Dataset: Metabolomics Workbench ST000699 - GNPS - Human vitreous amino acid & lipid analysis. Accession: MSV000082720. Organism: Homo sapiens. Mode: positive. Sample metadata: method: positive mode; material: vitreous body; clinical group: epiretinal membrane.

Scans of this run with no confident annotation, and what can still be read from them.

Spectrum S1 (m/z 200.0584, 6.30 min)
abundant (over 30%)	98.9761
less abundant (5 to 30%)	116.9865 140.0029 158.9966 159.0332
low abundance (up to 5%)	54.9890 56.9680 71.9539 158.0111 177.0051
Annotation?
Probably not a sample metabolite as such: calcium adduct ion, CaC7H14NO3+. (p = 0.58)

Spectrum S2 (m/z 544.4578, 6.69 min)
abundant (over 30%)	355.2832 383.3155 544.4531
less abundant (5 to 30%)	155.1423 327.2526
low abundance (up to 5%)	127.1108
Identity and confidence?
Ranked ion formulas (unconfirmed): C31H62NO6+ (score 0.59, explains 79%). Assuming C31H62NO6+: fragments: 383.3155 C23H43O4+, 355.2832 C21H39O4+, 327.2526 C19H35O4+, 155.1423 C10H19O+. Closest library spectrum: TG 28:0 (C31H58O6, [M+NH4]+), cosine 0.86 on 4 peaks; too weak to name it.

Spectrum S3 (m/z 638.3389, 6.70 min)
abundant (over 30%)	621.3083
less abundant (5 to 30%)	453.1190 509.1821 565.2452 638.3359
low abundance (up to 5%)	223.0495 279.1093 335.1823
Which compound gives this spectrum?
Best ion formula, uncertain: C33H54NO7P2+. (p = 0.59).
Peaks: 638.3359 = C33H54NO7P2+ precursor | 621.3083 = C33H51O7P2+ (loss of NH3) | 565.2452 = C29H43O7P2+ (loss of C4H11N)
Possible structures for C33H50O7P2 [M+NH4]+ (probability): 0.22 CC(C)(C)c1ccc(OP2OCC3(CO2)COP(=O)(Oc2ccc(C(C)(C)C)cc2C(C)(C)C)OC3)c(C(C)(C)C)c1 | 0.78 none of these

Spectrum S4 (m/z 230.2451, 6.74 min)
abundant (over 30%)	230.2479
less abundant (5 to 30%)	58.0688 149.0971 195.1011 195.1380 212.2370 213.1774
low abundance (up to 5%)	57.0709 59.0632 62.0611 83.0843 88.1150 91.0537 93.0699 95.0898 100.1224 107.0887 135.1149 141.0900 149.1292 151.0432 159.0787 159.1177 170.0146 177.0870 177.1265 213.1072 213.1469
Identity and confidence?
Unassigned.

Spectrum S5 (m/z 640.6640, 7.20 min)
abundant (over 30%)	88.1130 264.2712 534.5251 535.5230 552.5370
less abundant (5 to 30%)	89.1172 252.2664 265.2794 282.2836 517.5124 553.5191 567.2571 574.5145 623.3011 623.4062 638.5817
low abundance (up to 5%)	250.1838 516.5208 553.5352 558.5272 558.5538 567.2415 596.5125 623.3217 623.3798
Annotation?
Likely inorganic or metal-containing ion. (p = 0.80)

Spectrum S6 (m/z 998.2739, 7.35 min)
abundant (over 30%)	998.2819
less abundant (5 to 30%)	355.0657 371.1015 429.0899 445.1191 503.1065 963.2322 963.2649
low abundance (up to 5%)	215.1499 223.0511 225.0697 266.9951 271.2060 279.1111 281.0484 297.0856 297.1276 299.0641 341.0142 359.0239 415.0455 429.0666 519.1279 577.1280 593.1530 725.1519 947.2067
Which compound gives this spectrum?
Likely siloxane background ion. (p = 0.95)

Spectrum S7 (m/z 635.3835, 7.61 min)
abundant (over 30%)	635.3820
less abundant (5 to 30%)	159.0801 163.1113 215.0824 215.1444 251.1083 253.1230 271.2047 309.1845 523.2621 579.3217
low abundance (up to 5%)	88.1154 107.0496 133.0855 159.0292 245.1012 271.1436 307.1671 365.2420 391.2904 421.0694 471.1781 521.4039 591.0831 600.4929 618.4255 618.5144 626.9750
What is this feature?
Mass differences fit C4H8 to 579.3217. By mass alone: 107.0496 C7H7O+. Ranked ion formulas (unconfirmed): C32H61O8P2+ (score 0.09, explains 80%).

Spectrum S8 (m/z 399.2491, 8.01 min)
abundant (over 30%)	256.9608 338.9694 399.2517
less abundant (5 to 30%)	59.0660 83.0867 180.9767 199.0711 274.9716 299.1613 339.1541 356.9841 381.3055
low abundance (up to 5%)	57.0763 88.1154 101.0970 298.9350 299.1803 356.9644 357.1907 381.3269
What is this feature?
Best ion formula, uncertain: C18H40O7P+.

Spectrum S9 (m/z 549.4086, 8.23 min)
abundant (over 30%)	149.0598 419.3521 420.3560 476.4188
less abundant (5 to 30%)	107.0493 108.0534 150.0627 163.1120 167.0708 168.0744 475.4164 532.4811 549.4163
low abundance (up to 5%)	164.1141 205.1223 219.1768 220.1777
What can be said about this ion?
Ranked ion formulas (unconfirmed): C28H57N2O8+ (score 0.14, explains 80%).

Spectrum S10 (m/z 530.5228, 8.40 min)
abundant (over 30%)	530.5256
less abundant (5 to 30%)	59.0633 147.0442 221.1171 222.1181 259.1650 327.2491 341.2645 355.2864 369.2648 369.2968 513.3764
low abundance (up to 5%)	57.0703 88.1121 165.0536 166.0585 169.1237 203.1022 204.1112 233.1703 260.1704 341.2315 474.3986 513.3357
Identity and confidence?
By mass alone: 88.1121 C5H14N+, 57.0703 C4H9+.

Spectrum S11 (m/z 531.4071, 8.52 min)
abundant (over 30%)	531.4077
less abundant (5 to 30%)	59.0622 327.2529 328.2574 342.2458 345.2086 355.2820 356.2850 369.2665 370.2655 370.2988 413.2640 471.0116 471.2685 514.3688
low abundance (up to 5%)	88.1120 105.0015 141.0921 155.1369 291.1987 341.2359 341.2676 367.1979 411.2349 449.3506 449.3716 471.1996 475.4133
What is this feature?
Best ion formula, uncertain: C33H55O5+. The call may need more than this one scan.

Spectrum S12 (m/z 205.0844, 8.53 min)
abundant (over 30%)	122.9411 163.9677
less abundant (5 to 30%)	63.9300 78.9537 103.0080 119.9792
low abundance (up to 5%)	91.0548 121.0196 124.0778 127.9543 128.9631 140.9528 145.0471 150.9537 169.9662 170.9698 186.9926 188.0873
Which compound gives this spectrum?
Likely inorganic or metal-containing ion. (p = 0.80)

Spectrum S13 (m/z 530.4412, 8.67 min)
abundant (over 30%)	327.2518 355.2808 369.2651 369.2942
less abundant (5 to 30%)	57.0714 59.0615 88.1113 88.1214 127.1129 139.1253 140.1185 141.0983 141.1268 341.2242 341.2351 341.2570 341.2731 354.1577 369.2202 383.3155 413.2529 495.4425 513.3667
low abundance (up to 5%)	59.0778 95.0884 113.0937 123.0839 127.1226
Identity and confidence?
Ion formula C30H60NO6+; adduct and structure open. A better scan would help confirm this.

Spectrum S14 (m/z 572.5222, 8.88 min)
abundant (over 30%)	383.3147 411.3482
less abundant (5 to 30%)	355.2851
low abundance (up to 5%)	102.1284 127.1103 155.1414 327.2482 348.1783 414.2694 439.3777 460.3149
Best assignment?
Best ion formula, uncertain: C34H70NO5+. Much of the strong signal is not assigned to this ion.

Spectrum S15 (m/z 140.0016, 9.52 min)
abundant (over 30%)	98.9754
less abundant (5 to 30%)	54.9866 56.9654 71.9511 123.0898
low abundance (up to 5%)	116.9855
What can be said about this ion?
Likely inorganic or metal-containing ion. (p = 0.80)

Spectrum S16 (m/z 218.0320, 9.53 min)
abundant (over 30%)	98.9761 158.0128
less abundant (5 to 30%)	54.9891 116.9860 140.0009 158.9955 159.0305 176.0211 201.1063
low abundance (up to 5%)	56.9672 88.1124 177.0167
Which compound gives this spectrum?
Probably not a sample metabolite as such: calcium adduct ion, CaC6H12NO5+. (p = 0.62)

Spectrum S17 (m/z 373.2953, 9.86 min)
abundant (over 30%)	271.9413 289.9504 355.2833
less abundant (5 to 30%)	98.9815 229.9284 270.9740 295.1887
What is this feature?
Best ion formula, uncertain: C21H41O5+. Much of the strong signal is not assigned to this ion.

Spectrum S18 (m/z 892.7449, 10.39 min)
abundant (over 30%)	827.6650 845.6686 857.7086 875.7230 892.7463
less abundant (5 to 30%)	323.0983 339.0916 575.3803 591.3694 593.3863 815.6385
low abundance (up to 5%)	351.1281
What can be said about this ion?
Mass differences fit NH3 to 875.7230, H2O + NH3 to 857.7086.

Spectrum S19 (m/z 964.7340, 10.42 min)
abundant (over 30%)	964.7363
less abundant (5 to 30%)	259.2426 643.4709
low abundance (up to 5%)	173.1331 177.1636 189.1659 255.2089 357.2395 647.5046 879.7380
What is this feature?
Best ion formula, uncertain: C63H98NO6+. (p = 0.51).
Peaks: 964.7363 = C63H98NO6+ precursor | 647.5046 = C43H67O4+ | 643.4709 = C43H63O4+ | 259.2426 = C19H31+ | 177.1636 = C13H21+
